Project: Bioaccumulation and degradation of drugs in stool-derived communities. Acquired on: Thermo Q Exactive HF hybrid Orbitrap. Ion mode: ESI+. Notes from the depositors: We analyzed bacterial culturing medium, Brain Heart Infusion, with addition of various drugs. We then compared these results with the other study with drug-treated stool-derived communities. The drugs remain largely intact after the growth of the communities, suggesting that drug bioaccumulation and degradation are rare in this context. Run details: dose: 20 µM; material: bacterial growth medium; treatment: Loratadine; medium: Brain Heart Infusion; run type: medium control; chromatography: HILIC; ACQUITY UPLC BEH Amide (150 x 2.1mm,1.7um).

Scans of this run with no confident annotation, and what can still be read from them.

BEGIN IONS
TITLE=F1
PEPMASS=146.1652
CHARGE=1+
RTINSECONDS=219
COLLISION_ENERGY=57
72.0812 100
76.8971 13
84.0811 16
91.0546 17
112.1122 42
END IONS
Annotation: Tentatively spermidine, NCCCCNCCCN (C7H19N3, [M+H]+). Class: Organonitrogen compounds. (p = 0.59).
Structure candidates for C7H19N3 [M+H]+, most likely first: spermidine, NCCCCNCCCN 0.59 | something else 0.41
Annotated peaks: 72.0812 C4H10N+ loss of C3H10N2

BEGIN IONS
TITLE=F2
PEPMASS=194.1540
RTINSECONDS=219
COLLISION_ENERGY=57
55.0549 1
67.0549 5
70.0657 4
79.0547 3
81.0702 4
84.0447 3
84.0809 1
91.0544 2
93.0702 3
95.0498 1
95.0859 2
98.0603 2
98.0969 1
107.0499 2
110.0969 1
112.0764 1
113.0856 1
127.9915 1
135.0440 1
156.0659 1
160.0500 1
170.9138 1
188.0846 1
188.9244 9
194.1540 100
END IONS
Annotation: Composition C12H20NO+; not identified further. (p = 0.99).
Annotated peaks: 194.1540 C12H20NO+ precursor | 112.0764 C6H10NO+ loss of C6H10 | 110.0969 C7H12N+ loss of C5H8O | 107.0499 C7H7O+ loss of C5H13N | 98.0969 C6H12N+ loss of C6H8O | 98.0603 C5H8NO+ loss of C7H12 | 95.0859 C7H11+ loss of C5H9NO | 95.0498 C6H7O+ loss of C6H13N | 93.0702 C7H9+ loss of C5H11NO | 91.0544 C7H7+ loss of C5H13NO | 84.0809 C5H10N+ loss of C7H10O | 84.0447 C4H6NO+ loss of C8H14 | 81.0702 C6H9+ loss of C6H11NO | 79.0547 C6H7+ loss of C6H13NO | 70.0657 C4H8N+ loss of C8H12O | 67.0549 C5H7+ loss of C7H13NO | 55.0549 C4H7+ loss of C8H13NO

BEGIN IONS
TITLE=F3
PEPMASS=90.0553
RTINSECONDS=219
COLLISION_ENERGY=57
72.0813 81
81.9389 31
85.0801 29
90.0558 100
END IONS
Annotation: Composition C3H8NO2+; not identified further. This scan alone may not settle the call. Some main peaks are unassigned, so the spectrum may be mixed.

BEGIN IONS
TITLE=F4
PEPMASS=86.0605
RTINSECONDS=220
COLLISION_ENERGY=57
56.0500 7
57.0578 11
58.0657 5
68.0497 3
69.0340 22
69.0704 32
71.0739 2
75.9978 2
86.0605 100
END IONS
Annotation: Likely formula C4H7NO ([M+H]+, ion C4H8NO+). (p = 0.95) The spectrum may be mixed.
Structure candidates, most likely first: 2-Pyrrolidinone, OC1=NCCC1 as [M+H]+ 0.12 | gamma-Aminobutyric acid, NCCCC(=O)O as [M+H-H2O]+ 0.04 | something else 0.84
Annotated peaks: 86.0605 C4H8NO+ precursor | 69.0340 C4H5O+ loss of NH3 | 68.0497 C4H6N+ loss of H2O | 58.0657 C3H8N+ loss of CO | 56.0500 C3H6N+ loss of CH2O

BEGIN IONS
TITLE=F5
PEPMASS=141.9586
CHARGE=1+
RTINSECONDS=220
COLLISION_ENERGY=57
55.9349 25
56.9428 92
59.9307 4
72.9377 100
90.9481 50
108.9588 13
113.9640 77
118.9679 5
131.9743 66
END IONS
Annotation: Reads as inorganic or metal-containing ion. (p = 0.80)

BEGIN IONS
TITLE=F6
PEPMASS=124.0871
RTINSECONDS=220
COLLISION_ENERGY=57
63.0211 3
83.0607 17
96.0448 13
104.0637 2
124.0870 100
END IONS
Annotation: Best ion formula, uncertain: C6H10N3+.

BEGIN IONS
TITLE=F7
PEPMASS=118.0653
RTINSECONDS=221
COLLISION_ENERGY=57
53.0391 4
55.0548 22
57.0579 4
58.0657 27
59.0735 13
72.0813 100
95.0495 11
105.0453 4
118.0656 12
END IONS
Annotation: Composition C8H8N+; not identified further. Some main peaks are unassigned, so the spectrum may be mixed. The spectrum may be mixed.

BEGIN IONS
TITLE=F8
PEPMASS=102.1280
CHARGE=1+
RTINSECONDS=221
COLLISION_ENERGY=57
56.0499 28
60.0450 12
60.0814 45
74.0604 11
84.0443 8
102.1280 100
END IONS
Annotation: Composition C6H16N+; not identified further.

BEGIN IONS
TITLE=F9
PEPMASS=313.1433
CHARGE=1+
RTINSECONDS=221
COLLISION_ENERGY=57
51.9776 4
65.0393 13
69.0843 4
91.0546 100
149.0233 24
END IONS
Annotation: Likely Benzyl butyl phthalate, CCCCOC(=O)c1ccccc1C(=O)OCc1ccccc1 or a close isomer (C19H20O4, [M+H]+). Class: Benzene and substituted derivatives. (p = 0.84).
Structure candidates for C19H20O4 [M+H]+, most likely first: Benzyl butyl phthalate, CCCCOC(=O)c1ccccc1C(=O)OCc1ccccc1 0.84 | something else 0.16
Annotated peaks: 149.0233 C8H5O3+ loss of C11H16O | 91.0546 C7H7+ | 65.0393 C5H5+

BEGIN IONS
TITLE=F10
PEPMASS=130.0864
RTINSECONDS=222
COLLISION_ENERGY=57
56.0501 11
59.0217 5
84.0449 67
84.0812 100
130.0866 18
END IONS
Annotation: Tentatively Pipecolic acid, O=C(O)C1CCCCN1 (C6H11NO2, [M+H]+). Class: Carboxylic acids and derivatives. (p = 0.70).
Structure candidates for C6H11NO2 [M+H]+, most likely first: Pipecolic acid, O=C(O)C1CCCCN1 0.70 | something else 0.30
Annotated peaks: 130.0866 C6H12NO2+ precursor | 84.0812 C5H10N+ loss of CH2O2 | 84.0449 C4H6NO+ loss of C2H6O | 56.0501 C3H6N+ loss of C3H6O2

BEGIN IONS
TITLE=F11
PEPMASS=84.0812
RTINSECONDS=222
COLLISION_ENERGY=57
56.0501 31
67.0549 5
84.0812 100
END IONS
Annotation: Likely formula C5H9N ([M+H]+, ion C5H10N+). (p = 0.74).
Structure candidates for C5H11NO [M+H-H2O]+, most likely first: Prolinol, OCC1CCCN1 0.18 | something else 0.82
Annotated peaks: 84.0812 C5H10N+ precursor | 67.0549 C5H7+ loss of NH3 | 56.0501 C3H6N+ loss of C2H4

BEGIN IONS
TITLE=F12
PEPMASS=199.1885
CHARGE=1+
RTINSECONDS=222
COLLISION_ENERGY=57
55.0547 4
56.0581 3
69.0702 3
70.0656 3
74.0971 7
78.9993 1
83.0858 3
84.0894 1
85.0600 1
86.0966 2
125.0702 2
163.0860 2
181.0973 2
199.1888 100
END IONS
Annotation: Tentatively Azacyclotridecan-2-one, O=C1CCCCCCCCCCCN1 (C12H23NO, [M+H]+). The selected precursor is its M+1 isotope peak. (p = 0.58)

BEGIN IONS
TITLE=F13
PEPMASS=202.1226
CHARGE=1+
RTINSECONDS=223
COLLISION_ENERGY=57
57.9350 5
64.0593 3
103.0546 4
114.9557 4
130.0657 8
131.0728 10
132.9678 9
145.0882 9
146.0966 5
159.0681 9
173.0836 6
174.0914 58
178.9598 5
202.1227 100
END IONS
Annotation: Tentatively 6-ethoxy-2,4-dimethylquinoline, CCOc1ccc2nc(C)cc(C)c2c1 (C13H15NO, [M+H]+). (p = 0.65).
Structure candidates for C13H15NO [M+H]+, most likely first: 6-ethoxy-2,4-dimethylquinoline, CCOc1ccc2nc(C)cc(C)c2c1 0.65 | something else 0.35
Annotated peaks: 202.1227 C13H16NO+ precursor | 174.0914 C11H12NO+ loss of C2H4 | 173.0836 C11H11NO+• | 159.0681 C10H9NO+• | 146.0966 C10H12N+ loss of C3H4O | 145.0882 C10H11N+• | 131.0728 C9H9N+• | 130.0657 C9H8N+ loss of C4H8O | 103.0546 C8H7+ loss of C5H9NO

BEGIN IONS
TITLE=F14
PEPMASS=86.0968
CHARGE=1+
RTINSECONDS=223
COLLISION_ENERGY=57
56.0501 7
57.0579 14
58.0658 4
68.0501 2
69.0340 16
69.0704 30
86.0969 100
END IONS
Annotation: Likely formula C5H11N ([M+H]+, ion C5H12N+). (p = 0.80).
Structure candidates for C5H11N [M+H]+, most likely first: pentan-2-imine, CCCC(C)=N 0.15 | Piperidine, C1CCNCC1 0.10 | something else 0.75
Annotated peaks: 86.0969 C5H12N+ precursor | 69.0704 C5H9+ loss of NH3 | 58.0658 C3H8N+ loss of C2H4 | 56.0501 C3H6N+ loss of C2H6

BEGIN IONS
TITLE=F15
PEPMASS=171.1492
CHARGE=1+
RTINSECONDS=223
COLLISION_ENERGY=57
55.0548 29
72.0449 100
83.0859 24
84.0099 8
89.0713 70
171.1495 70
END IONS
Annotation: Likely formula C9H18N2O ([M+H]+, ion C9H19N2O+). (p = 0.89).
Structure candidates for C9H18N2O [M+H]+, most likely first: 3-Cyclohexyl-1,1-dimethylurea, CN(C)C(=O)NC1CCCCC1 0.28 | something else 0.72
Annotated peaks: 171.1495 C9H19N2O+ precursor | 89.0713 C3H9N2O+ loss of C6H10 | 83.0859 C6H11+ loss of C3H8N2O | 72.0449 C3H6NO+ loss of C6H13N | 55.0548 C4H7+ loss of C5H12N2O

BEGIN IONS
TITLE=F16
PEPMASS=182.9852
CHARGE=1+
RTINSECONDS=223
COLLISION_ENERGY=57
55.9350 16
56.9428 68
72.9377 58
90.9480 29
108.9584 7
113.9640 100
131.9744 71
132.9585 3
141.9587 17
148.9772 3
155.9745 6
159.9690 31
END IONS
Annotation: Reads as inorganic or metal-containing ion. (p = 0.80)

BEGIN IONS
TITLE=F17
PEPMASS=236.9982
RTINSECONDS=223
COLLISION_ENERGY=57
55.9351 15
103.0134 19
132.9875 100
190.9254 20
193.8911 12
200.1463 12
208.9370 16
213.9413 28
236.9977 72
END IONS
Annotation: Reads as inorganic or metal-containing ion. (p = 0.80)

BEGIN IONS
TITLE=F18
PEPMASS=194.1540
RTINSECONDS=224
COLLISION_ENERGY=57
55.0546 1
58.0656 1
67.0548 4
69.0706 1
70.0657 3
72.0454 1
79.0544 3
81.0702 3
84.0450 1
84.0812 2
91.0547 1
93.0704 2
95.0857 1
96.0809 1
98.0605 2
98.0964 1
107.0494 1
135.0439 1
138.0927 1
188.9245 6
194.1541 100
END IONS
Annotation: Composition C12H20NO+; not identified further. (p = 0.99).
Annotated peaks: 194.1541 C12H20NO+ precursor | 138.0927 C8H12NO+ loss of C4H8 | 107.0494 C7H7O+ loss of C5H13N | 98.0964 C6H12N+ loss of C6H8O | 98.0605 C5H8NO+ loss of C7H12 | 96.0809 C6H10N+ loss of C6H10O | 95.0857 C7H11+ loss of C5H9NO | 93.0704 C7H9+ loss of C5H11NO | 91.0547 C7H7+ loss of C5H13NO | 84.0812 C5H10N+ loss of C7H10O | 84.0450 C4H6NO+ loss of C8H14 | 81.0702 C6H9+ loss of C6H11NO | 79.0544 C6H7+ loss of C6H13NO | 72.0454 C3H6NO+ loss of C9H14 | 70.0657 C4H8N+ loss of C8H12O | 69.0706 C5H9+ loss of C7H11NO | 67.0548 C5H7+ loss of C7H13NO | 58.0656 C3H8N+ loss of C9H12O | 55.0546 C4H7+ loss of C8H13NO

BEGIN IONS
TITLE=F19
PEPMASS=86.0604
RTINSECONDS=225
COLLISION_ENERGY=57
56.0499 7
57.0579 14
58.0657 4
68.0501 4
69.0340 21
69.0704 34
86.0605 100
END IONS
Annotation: Likely formula C4H7NO ([M+H]+, ion C4H8NO+). (p = 0.95) The spectrum may be mixed.
Structure candidates, most likely first: 2-Pyrrolidinone, OC1=NCCC1 as [M+H]+ 0.12 | gamma-Aminobutyric acid, NCCCC(=O)O as [M+H-H2O]+ 0.04 | something else 0.84
Annotated peaks: 86.0605 C4H8NO+ precursor | 69.0340 C4H5O+ loss of NH3 | 68.0501 C4H6N+ loss of H2O | 58.0657 C3H8N+ loss of CO | 56.0499 C3H6N+ loss of CH2O
